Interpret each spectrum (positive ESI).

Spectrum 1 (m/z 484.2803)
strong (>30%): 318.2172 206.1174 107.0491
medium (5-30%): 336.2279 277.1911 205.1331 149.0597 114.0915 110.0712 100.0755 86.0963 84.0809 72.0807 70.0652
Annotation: [M+H]+ of C27H37N3O5; best candidate, uncertain: CC(=O)NCCCCN(CCCNC(=O)CCc1ccc(O)cc1)C(=O)CCc1ccc(O)cc1. (p = 0.63). Observed at 267 s.
Annotated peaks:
- 336.2279 C18H30N3O3+
- 318.2172 C18H28N3O2+
- 277.1911 C16H25N2O2+
- 206.1174 C12H16NO2+
- 205.1331 C12H17N2O+
- 149.0597 C9H9O2+
- 114.0915 C6H12NO+
- 110.0712 C5H8N3+
- 107.0491 C7H7O+
- 100.0755 C5H10NO+
- 86.0963 C5H12N+
- 84.0809 C5H10N+
- 72.0807 C4H10N+
- 70.0652 C4H8N+
Structure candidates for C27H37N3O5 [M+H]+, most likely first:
- 63% CC(=O)NCCCCN(CCCNC(=O)CCc1ccc(O)cc1)C(=O)CCc1ccc(O)cc1
- 37% not listed

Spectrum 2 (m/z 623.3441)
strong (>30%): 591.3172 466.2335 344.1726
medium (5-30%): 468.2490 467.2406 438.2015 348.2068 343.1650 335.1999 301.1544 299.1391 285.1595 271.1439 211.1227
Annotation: Ion formula probably C34H47N4O7+. (p = 0.72). Observed at 280 s.
Annotated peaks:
- 591.3172 C33H43N4O6+
- 468.2490 C26H34N3O5+
- 466.2335 C26H32N3O5+
- 438.2015 C24H28N3O5+
- 348.2068 C22H26N3O+
- 344.1726 C19H24N2O4+•
- 343.1650 C19H23N2O4+
- 335.1999 C23H27O2+
- 301.1544 C17H21N2O3+
- 299.1391 C17H19N2O3+
- 285.1595 C17H21N2O2+
- 271.1439 C16H19N2O2+
- 211.1227 C14H15N2+

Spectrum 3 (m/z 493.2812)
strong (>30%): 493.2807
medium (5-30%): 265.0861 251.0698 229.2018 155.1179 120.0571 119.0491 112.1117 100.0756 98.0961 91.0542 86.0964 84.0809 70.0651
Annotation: Ion C28H37N4O4+, likely [M+H]+ of C28H36N4O4; structure open. (p = 0.75). Observed at 267 s.
Annotated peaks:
- 493.2807 C28H37N4O4+ precursor
- 265.0861 C17H13O3+
- 251.0698 C16H11O3+
- 229.2018 C11H25N4O+
- 155.1179 C8H15N2O+
- 120.0571 C8H8O+•
- 119.0491 C8H7O+
- 112.1117 C7H14N+
- 100.0756 C5H10NO+
- 98.0961 C6H12N+
- 91.0542 C7H7+
- 86.0964 C5H12N+
- 84.0809 C5H10N+
- 70.0651 C4H8N+
Structure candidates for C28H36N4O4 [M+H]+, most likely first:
- 24% O=C1C2c3cc(ccc3OC2c2ccc(O)cc2)C2CC(O)=NCCCN1CCCCNCCCN2
- 20% O=C1CC2NCCCNCCCCN(CCCN1)C(=O)C=Cc1ccc(O)c(c1)Oc1ccc2cc1
- 6% O=C1CC2NCCCNCCCCN(CCCN1)C(=O)C1c3c(cccc32)OC1c1ccc(O)cc1
- 3% O=C1CC2NCCCCNCCCN(CCCN1)C(=O)C1c3cc2ccc3OC1c1ccc(O)cc1
- 47% not listed

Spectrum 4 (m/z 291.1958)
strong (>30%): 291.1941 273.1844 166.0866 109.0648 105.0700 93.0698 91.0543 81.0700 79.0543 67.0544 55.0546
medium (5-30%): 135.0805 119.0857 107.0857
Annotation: Mass differences fit H2O to 273.1844. Small ions: 135.0805 C9H11O+, 119.0857 C9H11+, 109.0648 C7H9O+, 107.0857 C8H11+, 105.0700 C8H9+, 93.0698 C7H9+, 91.0543 C7H7+, 81.0700 C6H9+, 79.0543 C6H7+, 67.0544 C5H7+, 55.0546 C4H7+. Commonly read as 91.0543 (benzyl or tropylium), though other structures fit. Observed at 280 s.

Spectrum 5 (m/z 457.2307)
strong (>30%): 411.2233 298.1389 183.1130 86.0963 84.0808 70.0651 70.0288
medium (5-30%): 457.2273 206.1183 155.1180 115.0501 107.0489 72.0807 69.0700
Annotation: Small ions: 155.1180 C8H15N2O+, 115.0501 C4H7N2O2+, 107.0489 C7H7O+, 86.0963 C5H12N+, 84.0808 C5H10N+, 72.0807 C4H10N+, 70.0651 C4H8N+, 70.0288 C3H4NO+, 69.0700 C5H9+. Commonly read as 86.0963 (leucine or isoleucine immonium), 84.0808 (lysine or pipecolate immonium), 70.0651 (proline immonium), though other structures fit. Candidate ion formulas, none certain: C20H33N4O8+ 0.10. Observed at 272 s.

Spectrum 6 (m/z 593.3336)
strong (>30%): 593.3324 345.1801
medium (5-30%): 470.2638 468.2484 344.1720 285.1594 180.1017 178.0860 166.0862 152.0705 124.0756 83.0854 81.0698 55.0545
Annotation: [M+H]+ of C33H44N4O6; best candidate, uncertain: Urobilinogen, CCC1=C(C)C(Cc2[nH]c(Cc3[nH]c(CC4NC(=O)C(C)=C4CC)c(C)c3CCC(=O)O)c(CCC(=O)O)c2C)NC1=O. (p = 0.52). Observed at 281 s.
Annotated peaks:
- 593.3324 C33H45N4O6+ precursor
- 470.2638 C26H36N3O5+
- 468.2484 C26H34N3O5+
- 345.1801 C19H25N2O4+
- 285.1594 C17H21N2O2+
- 180.1017 C10H14NO2+
- 178.0860 C10H12NO2+
- 166.0862 C9H12NO2+
- 152.0705 C8H10NO2+
- 124.0756 C7H10NO+
- 83.0854 C6H11+
- 81.0698 C6H9+
- 55.0545 C4H7+
Structure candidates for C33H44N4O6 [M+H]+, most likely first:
- 52% Urobilinogen, CCC1=C(C)C(Cc2[nH]c(Cc3[nH]c(CC4NC(=O)C(C)=C4CC)c(C)c3CCC(=O)O)c(CCC(=O)O)c2C)NC1=O
- 4% CCC1=C(C)C(Cc2[nH]c(Cc3[nH]c(CC4NC(=O)C(CC)=C4C)c(C)c3CCC(=O)O)c(CCC(=O)O)c2C)NC1=O
- 44% not listed

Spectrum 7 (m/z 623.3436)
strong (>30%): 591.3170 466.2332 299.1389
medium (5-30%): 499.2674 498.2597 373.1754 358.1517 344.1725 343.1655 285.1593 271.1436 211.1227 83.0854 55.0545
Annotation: Ion C34H47N4O7+, likely [M+H]+ of C34H46N4O7; structure open. (p = 0.76). Observed at 288 s.
Annotated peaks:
- 591.3170 C33H43N4O6+
- 498.2597 C27H36N3O6+
- 466.2332 C26H32N3O5+
- 373.1754 C20H25N2O5+
- 344.1725 C19H24N2O4+•
- 343.1655 C19H23N2O4+
- 299.1389 C17H19N2O3+
- 285.1593 C17H21N2O2+
- 271.1436 C16H19N2O2+
- 211.1227 C14H15N2+
- 83.0854 C6H11+
- 55.0545 C4H7+

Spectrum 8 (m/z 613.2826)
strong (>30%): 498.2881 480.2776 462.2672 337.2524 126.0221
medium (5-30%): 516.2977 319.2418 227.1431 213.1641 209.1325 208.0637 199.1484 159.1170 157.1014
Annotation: Ion formula C26H49N2O10S2+; adduct and structure open. Class: Steroids and steroid derivatives. (p = 0.97). Observed at 280 s.
Annotated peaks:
- 516.2977 C26H46NO7S+
- 227.1431 C16H19O+
- 213.1641 C16H21+
- 208.0637 C7H14NO4S+
- 199.1484 C15H19+
- 159.1170 C12H15+
- 157.1014 C12H13+
- 126.0221 C2H8NO3S+

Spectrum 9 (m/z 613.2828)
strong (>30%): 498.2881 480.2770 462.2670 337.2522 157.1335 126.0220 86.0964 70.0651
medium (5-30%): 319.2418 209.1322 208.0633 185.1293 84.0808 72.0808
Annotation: Ion formula C26H49N2O10S2+; adduct and structure open. Class: Steroids and steroid derivatives. (p = 0.93). Observed at 268 s.
Annotated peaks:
- 208.0633 C7H14NO4S+
- 185.1293 C9H17N2O2+
- 157.1335 C8H17N2O+
- 126.0220 C2H8NO3S+
- 86.0964 C5H12N+
- 84.0808 C5H10N+
- 72.0808 C4H10N+
- 70.0651 C4H8N+

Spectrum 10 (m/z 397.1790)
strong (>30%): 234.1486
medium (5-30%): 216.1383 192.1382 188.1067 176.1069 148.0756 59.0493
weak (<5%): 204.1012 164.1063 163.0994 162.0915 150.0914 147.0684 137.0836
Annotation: Ion formula probably C19H29N2O5S+. (p = 0.56). Observed at 283 s.
Annotated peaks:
- 234.1486 C14H20NO2+
- 216.1383 C14H18NO+
- 192.1382 C12H18NO+
- 188.1067 C12H14NO+
- 176.1069 C11H14NO+
- 150.0914 C9H12NO+
- 148.0756 C9H10NO+
- 59.0493 C3H7O+

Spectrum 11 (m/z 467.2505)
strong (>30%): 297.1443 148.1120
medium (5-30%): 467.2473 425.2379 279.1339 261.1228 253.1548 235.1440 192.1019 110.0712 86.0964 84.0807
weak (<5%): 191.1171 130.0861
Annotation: Ion formula probably C22H35N4O7+. Class: Carboxylic acids and derivatives. (p = 0.74). Observed at 266 s.
Annotated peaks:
- 467.2473 C22H35N4O7+ precursor
- 425.2379 C20H33N4O6+
- 297.1443 C14H21N2O5+
- 279.1339 C14H19N2O4+
- 261.1228 C14H17N2O3+
- 253.1548 C13H21N2O3+
- 235.1440 C13H19N2O2+
- 192.1019 C11H14NO2+
- 191.1171 C11H15N2O+
- 148.1120 C10H14N+
- 130.0861 C6H12NO2+
- 110.0712 C5H8N3+
- 86.0964 C5H12N+
- 84.0807 C5H10N+

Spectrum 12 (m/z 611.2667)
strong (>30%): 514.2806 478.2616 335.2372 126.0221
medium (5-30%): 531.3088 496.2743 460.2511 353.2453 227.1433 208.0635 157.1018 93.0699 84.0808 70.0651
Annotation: Ion C26H47N2O10S2+, likely [M+NH4]+ of C26H43NO10S2; structure open. (p = 0.80). Observed at 288 s.
Annotated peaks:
- 531.3088 C26H47N2O7S+
- 496.2743 C23H46NO6S2+
- 353.2453 C16H37N2O4S+
- 227.1433 C16H19O+
- 208.0635 C7H14NO4S+
- 157.1018 C12H13+
- 126.0221 C2H8NO3S+
- 93.0699 C7H9+
- 84.0808 C5H10N+
- 70.0651 C4H8N+
Structure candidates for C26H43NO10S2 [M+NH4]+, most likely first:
- 6% CC(CCC(=O)NCCS(=O)(=O)O)C1CCC2C3C(=O)CC4CC(OS(=O)(=O)O)CCC4(C)C3CC(O)C12C (in silico)
- 4% CC(CCC(=O)NCCS(=O)(=O)O)C1CCC2C3C(OS(=O)(=O)O)CC4CC(=O)CCC4(C)C3CC(O)C12C (in silico)
- 90% not listed

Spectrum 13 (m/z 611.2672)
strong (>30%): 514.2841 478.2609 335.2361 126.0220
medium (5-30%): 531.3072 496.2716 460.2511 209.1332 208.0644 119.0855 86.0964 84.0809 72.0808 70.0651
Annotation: Ion C26H47N2O10S2+, likely [M+NH4]+ of C26H43NO10S2; structure open. (p = 0.83). Observed at 291 s.
Annotated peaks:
- 514.2841 C26H44NO7S+
- 209.1332 C16H17+
- 208.0644 C7H14NO4S+
- 126.0220 C2H8NO3S+
- 119.0855 C9H11+
- 86.0964 C5H12N+
- 84.0809 C5H10N+
- 72.0808 C4H10N+
- 70.0651 C4H8N+
Structure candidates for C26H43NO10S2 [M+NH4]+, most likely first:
- 6% CC(CCC(=O)NCCS(=O)(=O)O)C1CCC2C3C(=O)CC4CC(OS(=O)(=O)O)CCC4(C)C3CC(O)C12C (in silico)
- 4% CC(CCC(=O)NCCS(=O)(=O)O)C1CCC2C3C(OS(=O)(=O)O)CC4CC(=O)CCC4(C)C3CC(O)C12C (in silico)
- 90% not listed

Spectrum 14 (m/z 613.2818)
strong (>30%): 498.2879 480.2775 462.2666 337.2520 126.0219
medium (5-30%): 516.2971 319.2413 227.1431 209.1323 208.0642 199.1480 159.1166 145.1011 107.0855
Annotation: Ion formula C26H49N2O10S2+; adduct and structure open. (p = 0.97). Observed at 284 s.
Annotated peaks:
- 516.2971 C26H46NO7S+
- 227.1431 C16H19O+
- 208.0642 C7H14NO4S+
- 199.1480 C15H19+
- 159.1166 C12H15+
- 145.1011 C11H13+
- 126.0219 C2H8NO3S+
- 107.0855 C8H11+

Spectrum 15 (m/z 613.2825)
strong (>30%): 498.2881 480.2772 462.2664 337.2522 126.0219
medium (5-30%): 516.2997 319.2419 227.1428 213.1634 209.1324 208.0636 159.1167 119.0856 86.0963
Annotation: [M+NH4]+ of C26H45NO10S2; a weak lead is 3-Sulfocholyltaurine, CC(CCC(=O)NCCS(=O)(=O)O)C1CCC2C3C(O)CC4CC(OS(=O)(=O)O)CCC4(C)C3CC(O)C12C or something close to it. Class: Steroids and steroid derivatives. (p = 0.52). Observed at 272 s.
Annotated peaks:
- 516.2997 C26H46NO7S+
- 227.1428 C16H19O+
- 213.1634 C16H21+
- 208.0636 C7H14NO4S+
- 159.1167 C12H15+
- 126.0219 C2H8NO3S+
- 119.0856 C9H11+
- 86.0963 C5H12N+
Structure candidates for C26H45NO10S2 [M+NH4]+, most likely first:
- 26% 3-Sulfocholyltaurine, CC(CCC(=O)NCCS(=O)(=O)O)C1CCC2C3C(O)CC4CC(OS(=O)(=O)O)CCC4(C)C3CC(O)C12C
- 16% CC(CCC(=O)NCCS(=O)(=O)O)C1CCC2C3C(OS(=O)(=O)O)CC4CC(O)CCC4(C)C3CC(O)C12C
- 58% not listed

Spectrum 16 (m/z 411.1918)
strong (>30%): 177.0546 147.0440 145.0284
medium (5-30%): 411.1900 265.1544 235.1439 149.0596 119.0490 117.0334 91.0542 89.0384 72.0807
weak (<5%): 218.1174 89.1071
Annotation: [M+H]+ of C23H26N2O5, probably COc1cc(C=CC(=O)NCCCCNC(=O)C=Cc2ccc(O)cc2)ccc1O. Class: Cinnamic acids and derivatives. (p = 0.73). Observed at 278 s.
Annotated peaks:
- 411.1900 C23H27N2O5+ precursor
- 265.1544 C14H21N2O3+
- 235.1439 C13H19N2O2+ (piece *NCCCCNC(=O)C=Cc1ccc(O)cc1)
- 218.1174 C13H16NO2+ (piece *CCCCNC(=O)C=Cc1ccc(O)cc1)
- 177.0546 C10H9O3+ feruloyl acylium
- 149.0596 C9H9O2+
- 147.0440 C9H7O2+ coumaroyl acylium
- 145.0284 C9H5O2+
- 119.0490 C8H7O+ (piece *C=Cc1ccc(O)cc1)
- 117.0334 C8H5O+
- 91.0542 C7H7+ benzyl/tropylium
- 89.0384 C7H5+
- 72.0807 C4H10N+
Structure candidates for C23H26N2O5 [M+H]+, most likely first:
- 73% COc1cc(C=CC(=O)NCCCCNC(=O)C=Cc2ccc(O)cc2)ccc1O
- 4% Coumaroyl feruloylputrescine, COc1cc(C=CC(=O)N(CCCCN)C(=O)C=Cc2ccc(O)cc2)ccc1O
- 23% not listed

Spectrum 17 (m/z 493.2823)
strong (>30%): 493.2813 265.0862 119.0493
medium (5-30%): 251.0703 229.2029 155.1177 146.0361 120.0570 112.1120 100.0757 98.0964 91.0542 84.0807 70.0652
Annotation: Ion C28H37N4O4+, likely [M+H]+ of C28H36N4O4; structure open. (p = 0.75). Observed at 271 s.
Annotated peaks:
- 493.2813 C28H37N4O4+ precursor
- 265.0862 C17H13O3+
- 251.0703 C16H11O3+
- 229.2029 C11H25N4O+
- 155.1177 C8H15N2O+
- 146.0361 C9H6O2+•
- 120.0570 C8H8O+•
- 119.0493 C8H7O+
- 112.1120 C7H14N+
- 100.0757 C5H10NO+
- 98.0964 C6H12N+
- 91.0542 C7H7+
- 84.0807 C5H10N+
- 70.0652 C4H8N+
Structure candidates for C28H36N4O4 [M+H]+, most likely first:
- 24% O=C1C2c3cc(ccc3OC2c2ccc(O)cc2)C2CC(O)=NCCCN1CCCCNCCCN2
- 20% O=C1CC2NCCCNCCCCN(CCCN1)C(=O)C=Cc1ccc(O)c(c1)Oc1ccc2cc1
- 6% O=C1CC2NCCCNCCCCN(CCCN1)C(=O)C1c3c(cccc32)OC1c1ccc(O)cc1
- 3% O=C1CC2NCCCCNCCCN(CCCN1)C(=O)C1c3cc2ccc3OC1c1ccc(O)cc1
- 47% not listed

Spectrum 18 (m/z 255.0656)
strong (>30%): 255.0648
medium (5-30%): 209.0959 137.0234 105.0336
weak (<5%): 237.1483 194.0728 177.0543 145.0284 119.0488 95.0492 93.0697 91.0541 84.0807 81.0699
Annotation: Small ions: 91.0541 C7H7+, 84.0807 C5H10N+. Observed at 270 s.

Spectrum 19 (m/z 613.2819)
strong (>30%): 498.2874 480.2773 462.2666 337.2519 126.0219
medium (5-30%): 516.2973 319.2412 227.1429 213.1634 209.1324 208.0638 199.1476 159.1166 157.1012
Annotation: Ion formula C26H49N2O10S2+; adduct and structure open. (p = 0.97). Observed at 291 s.
Annotated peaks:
- 516.2973 C26H46NO7S+
- 227.1429 C16H19O+
- 213.1634 C16H21+
- 208.0638 C7H14NO4S+
- 199.1476 C15H19+
- 159.1166 C12H15+
- 157.1012 C12H13+
- 126.0219 C2H8NO3S+

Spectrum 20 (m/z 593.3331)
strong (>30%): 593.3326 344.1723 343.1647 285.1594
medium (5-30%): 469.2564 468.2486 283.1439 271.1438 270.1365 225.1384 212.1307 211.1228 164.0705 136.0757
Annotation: Ion C33H45N4O6+, likely [M+H]+ of C33H44N4O6; structure open. Class: Tetrapyrroles and derivatives. (p = 0.74). Observed at 288 s.
Annotated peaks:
- 593.3326 C33H45N4O6+ precursor
- 468.2486 C26H34N3O5+
- 344.1723 C19H24N2O4+•
- 343.1647 C19H23N2O4+
- 285.1594 C17H21N2O2+
- 283.1439 C17H19N2O2+
- 271.1438 C16H19N2O2+
- 225.1384 C15H17N2+
- 211.1228 C14H15N2+
- 164.0705 C9H10NO2+
- 136.0757 C8H10NO+
Structure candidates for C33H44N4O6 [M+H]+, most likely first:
- 17% CCC1=C(C)C(CC2=NC(=Cc3[nH]c(CC4NC(=O)C(C)C4CC)c(C)c3CCC(=O)O)C(CCC(=O)O)=C2C)NC1=O (in silico)
- 83% not listed

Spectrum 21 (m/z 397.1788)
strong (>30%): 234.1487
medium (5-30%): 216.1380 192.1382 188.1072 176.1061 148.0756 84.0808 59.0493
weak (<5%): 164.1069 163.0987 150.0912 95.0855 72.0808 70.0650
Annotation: Ion formula probably C19H29N2O5S+. (p = 0.56). Observed at 290 s.
Annotated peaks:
- 234.1487 C14H20NO2+
- 216.1380 C14H18NO+
- 192.1382 C12H18NO+
- 188.1072 C12H14NO+
- 176.1061 C11H14NO+
- 150.0912 C9H12NO+
- 148.0756 C9H10NO+
- 84.0808 C5H10N+
- 59.0493 C3H7O+

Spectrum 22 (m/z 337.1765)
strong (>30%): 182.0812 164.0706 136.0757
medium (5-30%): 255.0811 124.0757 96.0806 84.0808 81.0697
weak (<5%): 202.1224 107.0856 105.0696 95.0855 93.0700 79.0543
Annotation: Ion formula probably C17H25N2O5+. This ion alone may not settle the call. (p = 0.66). Observed at 273 s.
Annotated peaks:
- 182.0812 C9H12NO3+
- 164.0706 C9H10NO2+
- 136.0757 C8H10NO+
- 124.0757 C7H10NO+
- 96.0806 C6H10N+
- 84.0808 C5H10N+
- 81.0697 C6H9+

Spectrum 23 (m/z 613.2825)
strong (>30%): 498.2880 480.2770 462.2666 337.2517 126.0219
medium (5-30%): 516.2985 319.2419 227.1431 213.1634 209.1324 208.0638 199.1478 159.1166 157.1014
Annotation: Ion formula C26H49N2O10S2+; adduct and structure open. (p = 0.97). Observed at 276 s.
Annotated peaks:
- 516.2985 C26H46NO7S+
- 227.1431 C16H19O+
- 213.1634 C16H21+
- 208.0638 C7H14NO4S+
- 199.1478 C15H19+
- 159.1166 C12H15+
- 157.1014 C12H13+
- 126.0219 C2H8NO3S+

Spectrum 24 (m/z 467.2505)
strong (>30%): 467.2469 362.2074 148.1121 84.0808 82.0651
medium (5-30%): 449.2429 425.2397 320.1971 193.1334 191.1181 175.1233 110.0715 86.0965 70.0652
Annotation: Mass differences fit C2H2O to 425.2397. Candidate ion formulas, none certain: C22H35N4O7+ 0.63. The first would be C22H34N4O7 as [M+H]+. Under C22H35N4O7+: fragments: 425.2397 C20H33N4O6+, 362.2074 C19H28N3O4+, 320.1971 C17H26N3O3+, 193.1334 C11H17N2O+, 191.1181 C11H15N2O+, 175.1233 C11H15N2+, 148.1121 C10H14N+, 110.0715 C5H8N3+, 86.0965 C5H12N+, 84.0808 C5H10N+, 82.0651 C5H8N+, 70.0652 C4H8N+. Observed at 279 s.

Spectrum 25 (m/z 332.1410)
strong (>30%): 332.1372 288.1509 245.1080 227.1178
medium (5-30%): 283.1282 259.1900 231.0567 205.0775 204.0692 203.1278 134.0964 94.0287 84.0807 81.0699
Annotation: Mass differences fit CO2 to 288.1509. Small ions: 134.0964 C9H12N+, 94.0287 C5H4NO+, 84.0807 C5H10N+, 81.0699 C6H9+. Commonly read as 84.0807 (lysine or pipecolate immonium), though other structures fit. Observed at 272 s.

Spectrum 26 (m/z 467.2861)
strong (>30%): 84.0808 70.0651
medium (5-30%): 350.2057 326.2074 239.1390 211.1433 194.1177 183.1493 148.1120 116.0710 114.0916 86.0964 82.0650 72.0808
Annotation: Ion formula C23H39N4O6+; adduct and structure open. This scan alone may not settle the call. (p = 0.94). Observed at 287 s.
Annotated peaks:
- 326.2074 C16H28N3O4+
- 239.1390 C12H19N2O3+
- 211.1433 C11H19N2O2+
- 194.1177 C11H16NO2+
- 183.1493 C10H19N2O+
- 148.1120 C10H14N+
- 116.0710 C5H10NO2+
- 114.0916 C6H12NO+
- 86.0964 C5H12N+
- 84.0808 C5H10N+
- 82.0650 C5H8N+
- 72.0808 C4H10N+
- 70.0651 C4H8N+

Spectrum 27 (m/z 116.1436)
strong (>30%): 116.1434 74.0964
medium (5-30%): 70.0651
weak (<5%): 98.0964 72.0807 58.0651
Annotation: Ion C7H18N+, likely [M+H]+ of C7H17N; structure open. (p = 0.89). Observed at 277 s.
Annotated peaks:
- 116.1434 C7H18N+ precursor
- 74.0964 C4H12N+
- 72.0807 C4H10N+
Structure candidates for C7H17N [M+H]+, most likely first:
- 17% Butylisopropylamine, CCCCNC(C)C
- 3% methanidyl(dipropyl)azanium, [CH2-][NH+](CCC)CCC
- 80% not listed

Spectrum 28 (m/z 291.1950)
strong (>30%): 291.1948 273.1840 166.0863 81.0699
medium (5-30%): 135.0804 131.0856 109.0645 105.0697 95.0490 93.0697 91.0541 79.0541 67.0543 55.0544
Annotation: Mass differences fit H2O to 273.1840. Small ions: 135.0804 C9H11O+, 131.0856 C10H11+, 109.0645 C7H9O+, 105.0697 C8H9+, 95.0490 C6H7O+, 93.0697 C7H9+, 91.0541 C7H7+, 81.0699 C6H9+, 79.0541 C6H7+, 67.0543 C5H7+, 55.0544 C4H7+. Commonly read as 91.0541 (benzyl or tropylium), though other structures fit. Observed at 287 s.

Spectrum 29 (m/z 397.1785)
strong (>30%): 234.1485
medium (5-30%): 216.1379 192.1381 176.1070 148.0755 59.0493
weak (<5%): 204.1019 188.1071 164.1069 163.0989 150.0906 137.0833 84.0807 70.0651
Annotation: Ion formula probably C19H29N2O5S+. (p = 0.56). Observed at 287 s.
Annotated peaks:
- 234.1485 C14H20NO2+
- 216.1379 C14H18NO+
- 192.1381 C12H18NO+
- 188.1071 C12H14NO+
- 176.1070 C11H14NO+
- 150.0906 C9H12NO+
- 148.0755 C9H10NO+
- 59.0493 C3H7O+

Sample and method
Organism or sample type: Mus musculus
Mass spectrometer: Q Exactive
This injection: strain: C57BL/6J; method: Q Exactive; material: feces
Project: Hyperglycemic Gut Antibiotic Resilience
